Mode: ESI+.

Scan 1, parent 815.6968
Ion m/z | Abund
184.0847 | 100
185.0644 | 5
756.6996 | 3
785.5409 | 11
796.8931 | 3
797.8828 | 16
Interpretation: A weak lead: SM 42:1;O2, C47H95N2O6P, [M+H]+. A better scan would help confirm this. Confidence 0.54. tR 23.8 min.

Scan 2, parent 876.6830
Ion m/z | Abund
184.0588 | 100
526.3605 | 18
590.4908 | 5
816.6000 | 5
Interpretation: Best ion formula, uncertain: C52H95NO7P+. A better scan would help confirm this. tR 23.7 min.

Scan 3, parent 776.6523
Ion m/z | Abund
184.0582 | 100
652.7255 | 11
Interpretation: Best ion formula, uncertain: C44H91NO7P+. A better scan would help confirm this. tR 23.9 min.

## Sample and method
Organism or sample type: Homo sapiens
Instrument: LTQ Velos ETD
Material: blood plasma
Clinical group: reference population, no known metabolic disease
Method: LC-MS/MS lipidomics positive mode
Dataset: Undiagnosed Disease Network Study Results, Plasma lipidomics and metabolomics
